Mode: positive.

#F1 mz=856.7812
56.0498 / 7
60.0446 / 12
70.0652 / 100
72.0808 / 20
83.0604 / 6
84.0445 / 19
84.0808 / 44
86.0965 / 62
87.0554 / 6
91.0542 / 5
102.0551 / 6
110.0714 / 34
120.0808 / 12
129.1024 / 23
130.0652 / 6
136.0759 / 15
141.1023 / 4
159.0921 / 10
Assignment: By mass alone: 159.0921 C10H11N2+, 136.0759 C8H10NO+, 130.0652 C9H8N+, 120.0808 C8H10N+, 102.0551 C4H8NO2+, 91.0542 C7H7+, 87.0554 C3H7N2O+, 86.0965 C5H12N+, 84.0808 C5H10N+, 84.0445 C4H6NO+, 83.0604 C4H7N2+, 72.0808 C4H10N+, 70.0652 C4H8N+, 60.0446 C2H6NO+, 56.0498 C3H6N+. No confident formula. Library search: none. It comes off at 5.0 min.

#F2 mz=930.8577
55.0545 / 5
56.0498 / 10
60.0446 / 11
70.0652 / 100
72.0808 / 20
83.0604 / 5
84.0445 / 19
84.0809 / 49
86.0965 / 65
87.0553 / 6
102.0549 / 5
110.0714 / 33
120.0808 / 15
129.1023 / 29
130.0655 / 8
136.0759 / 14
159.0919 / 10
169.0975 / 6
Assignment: By mass alone: 159.0919 C10H11N2+, 136.0759 C8H10NO+, 130.0655 C9H8N+, 120.0808 C8H10N+, 102.0549 C4H8NO2+, 87.0553 C3H7N2O+, 86.0965 C5H12N+, 84.0809 C5H10N+, 84.0445 C4H6NO+, 83.0604 C4H7N2+, 72.0808 C4H10N+, 70.0652 C4H8N+, 60.0446 C2H6NO+, 56.0498 C3H6N+, 55.0545 C4H7+. No confident formula. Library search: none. It comes off at 5.0 min.

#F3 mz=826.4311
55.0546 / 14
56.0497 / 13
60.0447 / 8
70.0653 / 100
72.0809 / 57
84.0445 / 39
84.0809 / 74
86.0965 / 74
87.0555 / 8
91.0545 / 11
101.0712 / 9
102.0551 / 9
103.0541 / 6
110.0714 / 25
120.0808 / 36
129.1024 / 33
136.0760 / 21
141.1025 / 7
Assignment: By mass alone: 141.1025 C7H13N2O+, 136.0760 C8H10NO+, 129.1024 C6H13N2O+, 120.0808 C8H10N+, 103.0541 C8H7+, 102.0551 C4H8NO2+, 101.0712 C4H9N2O+, 91.0545 C7H7+, 87.0555 C3H7N2O+, 86.0965 C5H12N+, 84.0809 C5H10N+, 84.0445 C4H6NO+, 72.0809 C4H10N+, 70.0653 C4H8N+, 60.0447 C2H6NO+, 56.0497 C3H6N+, 55.0546 C4H7+. No confident formula. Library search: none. It comes off at 5.0 min.

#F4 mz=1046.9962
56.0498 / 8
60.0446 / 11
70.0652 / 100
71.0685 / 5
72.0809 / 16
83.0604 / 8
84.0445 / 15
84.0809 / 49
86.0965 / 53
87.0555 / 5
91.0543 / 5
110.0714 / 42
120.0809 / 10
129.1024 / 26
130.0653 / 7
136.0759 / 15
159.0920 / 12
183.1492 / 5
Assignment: By mass alone: 159.0920 C10H11N2+, 136.0759 C8H10NO+, 130.0653 C9H8N+, 129.1024 C6H13N2O+, 120.0809 C8H10N+, 91.0543 C7H7+, 87.0555 C3H7N2O+, 86.0965 C5H12N+, 84.0809 C5H10N+, 84.0445 C4H6NO+, 83.0604 C4H7N2+, 72.0809 C4H10N+, 70.0652 C4H8N+, 60.0446 C2H6NO+, 56.0498 C3H6N+. No confident formula. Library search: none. It comes off at 5.0 min.

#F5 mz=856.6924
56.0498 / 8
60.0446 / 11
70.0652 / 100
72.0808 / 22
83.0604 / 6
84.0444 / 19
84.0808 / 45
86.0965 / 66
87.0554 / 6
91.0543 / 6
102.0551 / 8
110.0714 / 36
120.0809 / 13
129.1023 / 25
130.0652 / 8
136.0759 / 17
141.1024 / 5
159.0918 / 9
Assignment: By mass alone: 159.0918 C10H11N2+, 136.0759 C8H10NO+, 130.0652 C9H8N+, 120.0809 C8H10N+, 102.0551 C4H8NO2+, 91.0543 C7H7+, 87.0554 C3H7N2O+, 86.0965 C5H12N+, 84.0808 C5H10N+, 84.0444 C4H6NO+, 83.0604 C4H7N2+, 72.0808 C4H10N+, 70.0652 C4H8N+, 60.0446 C2H6NO+, 56.0498 C3H6N+. No confident formula. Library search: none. It comes off at 5.0 min.

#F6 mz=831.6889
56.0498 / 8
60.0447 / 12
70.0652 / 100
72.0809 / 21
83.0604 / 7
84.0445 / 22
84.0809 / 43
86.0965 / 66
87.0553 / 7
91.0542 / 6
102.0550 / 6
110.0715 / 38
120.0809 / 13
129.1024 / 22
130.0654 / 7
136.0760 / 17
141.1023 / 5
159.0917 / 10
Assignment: By mass alone: 159.0917 C10H11N2+, 136.0760 C8H10NO+, 130.0654 C9H8N+, 120.0809 C8H10N+, 102.0550 C4H8NO2+, 91.0542 C7H7+, 87.0553 C3H7N2O+, 86.0965 C5H12N+, 84.0809 C5H10N+, 84.0445 C4H6NO+, 83.0604 C4H7N2+, 72.0809 C4H10N+, 70.0652 C4H8N+, 60.0447 C2H6NO+, 56.0498 C3H6N+. No confident formula. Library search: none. It comes off at 5.0 min.

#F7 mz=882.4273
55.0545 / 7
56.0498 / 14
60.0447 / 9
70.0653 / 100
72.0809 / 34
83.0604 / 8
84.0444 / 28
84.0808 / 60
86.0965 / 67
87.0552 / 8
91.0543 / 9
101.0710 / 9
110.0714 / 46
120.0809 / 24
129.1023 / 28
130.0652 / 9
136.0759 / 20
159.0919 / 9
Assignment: By mass alone: 159.0919 C10H11N2+, 136.0759 C8H10NO+, 130.0652 C9H8N+, 120.0809 C8H10N+, 101.0710 C4H9N2O+, 91.0543 C7H7+, 87.0552 C3H7N2O+, 86.0965 C5H12N+, 84.0808 C5H10N+, 84.0444 C4H6NO+, 83.0604 C4H7N2+, 72.0809 C4H10N+, 70.0653 C4H8N+, 60.0447 C2H6NO+, 56.0498 C3H6N+, 55.0545 C4H7+. No confident formula. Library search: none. It comes off at 5.0 min.

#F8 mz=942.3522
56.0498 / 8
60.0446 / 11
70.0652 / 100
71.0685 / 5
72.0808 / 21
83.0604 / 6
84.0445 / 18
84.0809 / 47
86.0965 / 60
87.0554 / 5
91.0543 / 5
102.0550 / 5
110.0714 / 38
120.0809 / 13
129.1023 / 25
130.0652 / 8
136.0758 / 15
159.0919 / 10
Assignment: By mass alone: 159.0919 C10H11N2+, 130.0652 C9H8N+, 120.0809 C8H10N+, 102.0550 C4H8NO2+, 86.0965 C5H12N+, 84.0809 C5H10N+, 84.0445 C4H6NO+, 83.0604 C4H7N2+, 72.0808 C4H10N+, 70.0652 C4H8N+, 60.0446 C2H6NO+, 56.0498 C3H6N+. No confident formula. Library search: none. It comes off at 5.0 min.

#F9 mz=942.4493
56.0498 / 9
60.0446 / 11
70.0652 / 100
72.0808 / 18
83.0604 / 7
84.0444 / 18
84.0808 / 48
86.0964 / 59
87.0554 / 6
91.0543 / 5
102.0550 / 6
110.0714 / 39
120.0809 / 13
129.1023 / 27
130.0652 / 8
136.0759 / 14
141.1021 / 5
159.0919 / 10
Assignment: By mass alone: 159.0919 C10H11N2+, 136.0759 C8H10NO+, 130.0652 C9H8N+, 120.0809 C8H10N+, 102.0550 C4H8NO2+, 91.0543 C7H7+, 87.0554 C3H7N2O+, 86.0964 C5H12N+, 84.0808 C5H10N+, 84.0444 C4H6NO+, 83.0604 C4H7N2+, 72.0808 C4H10N+, 70.0652 C4H8N+, 60.0446 C2H6NO+, 56.0498 C3H6N+. No confident formula. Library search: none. It comes off at 5.0 min.

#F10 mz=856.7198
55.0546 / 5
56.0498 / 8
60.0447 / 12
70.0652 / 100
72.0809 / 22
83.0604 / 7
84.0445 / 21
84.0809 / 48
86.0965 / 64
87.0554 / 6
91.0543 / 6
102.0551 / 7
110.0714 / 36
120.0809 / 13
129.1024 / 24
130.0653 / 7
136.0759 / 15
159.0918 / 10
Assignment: By mass alone: 159.0918 C10H11N2+, 136.0759 C8H10NO+, 130.0653 C9H8N+, 120.0809 C8H10N+, 102.0551 C4H8NO2+, 91.0543 C7H7+, 87.0554 C3H7N2O+, 86.0965 C5H12N+, 84.0809 C5H10N+, 84.0445 C4H6NO+, 83.0604 C4H7N2+, 72.0809 C4H10N+, 70.0652 C4H8N+, 60.0447 C2H6NO+, 56.0498 C3H6N+. No confident formula. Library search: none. It comes off at 5.0 min.

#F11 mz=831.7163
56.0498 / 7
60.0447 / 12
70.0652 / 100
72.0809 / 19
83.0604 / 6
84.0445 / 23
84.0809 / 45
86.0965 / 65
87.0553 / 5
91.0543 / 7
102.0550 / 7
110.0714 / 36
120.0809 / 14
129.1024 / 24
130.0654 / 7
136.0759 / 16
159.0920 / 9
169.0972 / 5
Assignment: By mass alone: 159.0920 C10H11N2+, 136.0759 C8H10NO+, 130.0654 C9H8N+, 120.0809 C8H10N+, 102.0550 C4H8NO2+, 91.0543 C7H7+, 87.0553 C3H7N2O+, 86.0965 C5H12N+, 84.0809 C5H10N+, 84.0445 C4H6NO+, 83.0604 C4H7N2+, 72.0809 C4H10N+, 70.0652 C4H8N+, 60.0447 C2H6NO+, 56.0498 C3H6N+. No confident formula. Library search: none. It comes off at 5.0 min.

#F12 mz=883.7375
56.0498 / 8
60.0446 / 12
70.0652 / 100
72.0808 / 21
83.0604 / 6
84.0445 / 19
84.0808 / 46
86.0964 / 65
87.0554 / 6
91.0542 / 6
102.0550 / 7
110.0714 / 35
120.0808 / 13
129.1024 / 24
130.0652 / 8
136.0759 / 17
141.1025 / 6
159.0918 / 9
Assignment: By mass alone: 159.0918 C10H11N2+, 141.1025 C7H13N2O+, 136.0759 C8H10NO+, 130.0652 C9H8N+, 120.0808 C8H10N+, 102.0550 C4H8NO2+, 91.0542 C7H7+, 87.0554 C3H7N2O+, 86.0964 C5H12N+, 84.0808 C5H10N+, 84.0445 C4H6NO+, 83.0604 C4H7N2+, 72.0808 C4H10N+, 70.0652 C4H8N+, 60.0446 C2H6NO+, 56.0498 C3H6N+. No confident formula. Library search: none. It comes off at 5.0 min.

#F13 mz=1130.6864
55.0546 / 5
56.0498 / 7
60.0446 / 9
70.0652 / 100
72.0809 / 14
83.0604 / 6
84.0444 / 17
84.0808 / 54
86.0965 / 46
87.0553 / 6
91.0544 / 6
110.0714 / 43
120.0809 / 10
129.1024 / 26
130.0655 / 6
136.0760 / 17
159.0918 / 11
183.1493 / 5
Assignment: By mass alone: 159.0918 C10H11N2+, 136.0760 C8H10NO+, 130.0655 C9H8N+, 129.1024 C6H13N2O+, 120.0809 C8H10N+, 91.0544 C7H7+, 87.0553 C3H7N2O+, 86.0965 C5H12N+, 84.0808 C5H10N+, 84.0444 C4H6NO+, 83.0604 C4H7N2+, 72.0809 C4H10N+, 70.0652 C4H8N+, 60.0446 C2H6NO+, 56.0498 C3H6N+. No confident formula. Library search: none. It comes off at 5.0 min.

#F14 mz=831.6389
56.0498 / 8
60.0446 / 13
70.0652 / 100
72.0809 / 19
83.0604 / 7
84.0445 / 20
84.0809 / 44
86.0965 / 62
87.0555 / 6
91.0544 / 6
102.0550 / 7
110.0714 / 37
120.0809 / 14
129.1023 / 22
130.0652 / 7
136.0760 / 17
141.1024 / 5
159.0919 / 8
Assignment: By mass alone: 159.0919 C10H11N2+, 141.1024 C7H13N2O+, 136.0760 C8H10NO+, 130.0652 C9H8N+, 120.0809 C8H10N+, 102.0550 C4H8NO2+, 91.0544 C7H7+, 87.0555 C3H7N2O+, 86.0965 C5H12N+, 84.0809 C5H10N+, 84.0445 C4H6NO+, 83.0604 C4H7N2+, 72.0809 C4H10N+, 70.0652 C4H8N+, 60.0446 C2H6NO+, 56.0498 C3H6N+. No confident formula. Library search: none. It comes off at 5.0 min.

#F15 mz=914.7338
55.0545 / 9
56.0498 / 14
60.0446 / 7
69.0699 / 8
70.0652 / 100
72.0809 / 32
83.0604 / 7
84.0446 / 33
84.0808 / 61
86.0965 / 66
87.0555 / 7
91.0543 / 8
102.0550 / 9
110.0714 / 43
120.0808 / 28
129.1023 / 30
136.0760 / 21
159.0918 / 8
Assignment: By mass alone: 159.0918 C10H11N2+, 136.0760 C8H10NO+, 120.0808 C8H10N+, 102.0550 C4H8NO2+, 91.0543 C7H7+, 87.0555 C3H7N2O+, 86.0965 C5H12N+, 84.0808 C5H10N+, 84.0446 C4H6NO+, 83.0604 C4H7N2+, 72.0809 C4H10N+, 70.0652 C4H8N+, 69.0699 C5H9+, 60.0446 C2H6NO+, 56.0498 C3H6N+, 55.0545 C4H7+. No confident formula. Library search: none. It comes off at 5.0 min.

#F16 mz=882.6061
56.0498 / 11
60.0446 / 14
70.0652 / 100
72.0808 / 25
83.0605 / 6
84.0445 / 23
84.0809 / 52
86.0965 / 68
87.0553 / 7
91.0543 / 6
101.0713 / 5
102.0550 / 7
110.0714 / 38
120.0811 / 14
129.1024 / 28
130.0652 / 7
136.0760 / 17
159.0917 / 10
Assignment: By mass alone: 159.0917 C10H11N2+, 136.0760 C8H10NO+, 130.0652 C9H8N+, 129.1024 C6H13N2O+, 120.0811 C8H10N+, 102.0550 C4H8NO2+, 101.0713 C4H9N2O+, 91.0543 C7H7+, 87.0553 C3H7N2O+, 86.0965 C5H12N+, 84.0809 C5H10N+, 84.0445 C4H6NO+, 83.0605 C4H7N2+, 72.0808 C4H10N+, 70.0652 C4H8N+, 60.0446 C2H6NO+, 56.0498 C3H6N+. No confident formula. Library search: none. It comes off at 5.0 min.

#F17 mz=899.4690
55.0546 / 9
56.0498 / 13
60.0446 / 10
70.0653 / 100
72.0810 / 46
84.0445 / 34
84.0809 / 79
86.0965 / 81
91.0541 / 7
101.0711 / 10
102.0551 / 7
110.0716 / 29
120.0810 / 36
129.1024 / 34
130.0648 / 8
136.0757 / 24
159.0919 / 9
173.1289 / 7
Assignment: By mass alone: 159.0919 C10H11N2+, 130.0648 C9H8N+, 129.1024 C6H13N2O+, 120.0810 C8H10N+, 102.0551 C4H8NO2+, 101.0711 C4H9N2O+, 91.0541 C7H7+, 86.0965 C5H12N+, 84.0809 C5H10N+, 84.0445 C4H6NO+, 72.0810 C4H10N+, 70.0653 C4H8N+, 60.0446 C2H6NO+, 56.0498 C3H6N+, 55.0546 C4H7+. No confident formula. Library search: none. It comes off at 5.0 min.

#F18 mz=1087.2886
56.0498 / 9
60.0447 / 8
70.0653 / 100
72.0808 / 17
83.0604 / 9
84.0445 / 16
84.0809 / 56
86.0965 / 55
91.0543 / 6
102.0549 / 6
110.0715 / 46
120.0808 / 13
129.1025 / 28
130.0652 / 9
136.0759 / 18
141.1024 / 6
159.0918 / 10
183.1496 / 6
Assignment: By mass alone: 159.0918 C10H11N2+, 141.1024 C7H13N2O+, 136.0759 C8H10NO+, 130.0652 C9H8N+, 129.1025 C6H13N2O+, 120.0808 C8H10N+, 102.0549 C4H8NO2+, 91.0543 C7H7+, 86.0965 C5H12N+, 84.0809 C5H10N+, 84.0445 C4H6NO+, 83.0604 C4H7N2+, 72.0808 C4H10N+, 70.0653 C4H8N+, 60.0447 C2H6NO+, 56.0498 C3H6N+. No confident formula. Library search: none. It comes off at 5.0 min.

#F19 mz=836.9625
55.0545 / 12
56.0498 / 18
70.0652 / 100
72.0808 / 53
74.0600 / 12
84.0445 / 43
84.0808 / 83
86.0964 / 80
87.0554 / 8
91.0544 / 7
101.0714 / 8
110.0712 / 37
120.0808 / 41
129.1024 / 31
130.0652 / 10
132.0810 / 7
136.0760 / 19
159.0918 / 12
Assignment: By mass alone: 159.0918 C10H11N2+, 136.0760 C8H10NO+, 132.0810 C9H10N+, 130.0652 C9H8N+, 120.0808 C8H10N+, 101.0714 C4H9N2O+, 91.0544 C7H7+, 87.0554 C3H7N2O+, 86.0964 C5H12N+, 84.0808 C5H10N+, 84.0445 C4H6NO+, 74.0600 C3H8NO+, 72.0808 C4H10N+, 70.0652 C4H8N+, 56.0498 C3H6N+, 55.0545 C4H7+. No confident formula. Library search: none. It comes off at 5.0 min.

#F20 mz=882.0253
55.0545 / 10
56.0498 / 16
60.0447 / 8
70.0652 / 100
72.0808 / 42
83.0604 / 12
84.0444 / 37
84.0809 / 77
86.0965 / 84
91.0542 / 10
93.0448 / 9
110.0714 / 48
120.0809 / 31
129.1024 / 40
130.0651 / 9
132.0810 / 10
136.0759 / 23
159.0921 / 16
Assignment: By mass alone: 159.0921 C10H11N2+, 136.0759 C8H10NO+, 132.0810 C9H10N+, 130.0651 C9H8N+, 129.1024 C6H13N2O+, 120.0809 C8H10N+, 93.0448 C5H5N2+, 91.0542 C7H7+, 86.0965 C5H12N+, 84.0809 C5H10N+, 84.0444 C4H6NO+, 83.0604 C4H7N2+, 72.0808 C4H10N+, 70.0652 C4H8N+, 60.0447 C2H6NO+, 56.0498 C3H6N+, 55.0545 C4H7+. No confident formula. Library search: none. It comes off at 5.0 min.

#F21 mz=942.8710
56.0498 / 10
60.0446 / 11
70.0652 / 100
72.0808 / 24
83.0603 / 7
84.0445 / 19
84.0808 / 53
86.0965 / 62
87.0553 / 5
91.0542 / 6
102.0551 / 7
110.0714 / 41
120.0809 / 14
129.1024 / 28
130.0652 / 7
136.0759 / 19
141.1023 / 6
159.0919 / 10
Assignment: By mass alone: 159.0919 C10H11N2+, 136.0759 C8H10NO+, 130.0652 C9H8N+, 120.0809 C8H10N+, 102.0551 C4H8NO2+, 91.0542 C7H7+, 87.0553 C3H7N2O+, 86.0965 C5H12N+, 84.0808 C5H10N+, 84.0445 C4H6NO+, 83.0603 C4H7N2+, 72.0808 C4H10N+, 70.0652 C4H8N+, 60.0446 C2H6NO+, 56.0498 C3H6N+. No confident formula. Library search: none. It comes off at 5.1 min.

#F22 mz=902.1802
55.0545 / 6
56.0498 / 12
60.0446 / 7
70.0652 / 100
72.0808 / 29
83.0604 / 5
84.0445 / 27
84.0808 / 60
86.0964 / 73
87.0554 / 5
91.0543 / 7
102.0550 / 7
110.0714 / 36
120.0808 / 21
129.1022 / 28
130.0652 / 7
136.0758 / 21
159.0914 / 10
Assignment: By mass alone: 159.0914 C10H11N2+, 130.0652 C9H8N+, 120.0808 C8H10N+, 102.0550 C4H8NO2+, 91.0543 C7H7+, 87.0554 C3H7N2O+, 86.0964 C5H12N+, 84.0808 C5H10N+, 84.0445 C4H6NO+, 83.0604 C4H7N2+, 72.0808 C4H10N+, 70.0652 C4H8N+, 60.0446 C2H6NO+, 56.0498 C3H6N+, 55.0545 C4H7+. No confident formula. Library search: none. It comes off at 5.1 min.

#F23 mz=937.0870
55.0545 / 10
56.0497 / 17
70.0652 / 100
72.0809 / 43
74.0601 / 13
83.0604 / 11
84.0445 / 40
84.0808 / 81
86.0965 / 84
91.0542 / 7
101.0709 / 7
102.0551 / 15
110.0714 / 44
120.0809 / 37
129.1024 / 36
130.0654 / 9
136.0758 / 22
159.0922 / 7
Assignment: By mass alone: 130.0654 C9H8N+, 129.1024 C6H13N2O+, 120.0809 C8H10N+, 102.0551 C4H8NO2+, 101.0709 C4H9N2O+, 91.0542 C7H7+, 86.0965 C5H12N+, 84.0808 C5H10N+, 84.0445 C4H6NO+, 83.0604 C4H7N2+, 74.0601 C3H8NO+, 72.0809 C4H10N+, 70.0652 C4H8N+, 56.0497 C3H6N+, 55.0545 C4H7+. No confident formula. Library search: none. It comes off at 5.1 min.

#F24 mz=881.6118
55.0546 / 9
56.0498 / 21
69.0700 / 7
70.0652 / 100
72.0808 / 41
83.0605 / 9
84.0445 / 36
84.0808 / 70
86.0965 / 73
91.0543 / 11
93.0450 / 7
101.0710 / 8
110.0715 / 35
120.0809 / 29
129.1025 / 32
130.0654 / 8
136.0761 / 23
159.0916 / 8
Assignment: By mass alone: 159.0916 C10H11N2+, 136.0761 C8H10NO+, 130.0654 C9H8N+, 129.1025 C6H13N2O+, 120.0809 C8H10N+, 101.0710 C4H9N2O+, 93.0450 C5H5N2+, 91.0543 C7H7+, 86.0965 C5H12N+, 84.0808 C5H10N+, 84.0445 C4H6NO+, 83.0605 C4H7N2+, 72.0808 C4H10N+, 70.0652 C4H8N+, 69.0700 C5H9+, 56.0498 C3H6N+, 55.0546 C4H7+. No confident formula. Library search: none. It comes off at 5.1 min.

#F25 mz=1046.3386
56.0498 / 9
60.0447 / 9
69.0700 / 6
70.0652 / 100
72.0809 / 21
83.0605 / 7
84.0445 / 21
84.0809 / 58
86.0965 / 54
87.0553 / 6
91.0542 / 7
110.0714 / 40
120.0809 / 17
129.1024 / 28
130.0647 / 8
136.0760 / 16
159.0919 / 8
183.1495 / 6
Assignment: By mass alone: 159.0919 C10H11N2+, 136.0760 C8H10NO+, 130.0647 C9H8N+, 129.1024 C6H13N2O+, 120.0809 C8H10N+, 91.0542 C7H7+, 87.0553 C3H7N2O+, 86.0965 C5H12N+, 84.0809 C5H10N+, 84.0445 C4H6NO+, 83.0605 C4H7N2+, 72.0809 C4H10N+, 70.0652 C4H8N+, 69.0700 C5H9+, 60.0447 C2H6NO+, 56.0498 C3H6N+. No confident formula. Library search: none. It comes off at 5.1 min.

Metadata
Instrument: Q Exactive
Run type: blank
Dataset: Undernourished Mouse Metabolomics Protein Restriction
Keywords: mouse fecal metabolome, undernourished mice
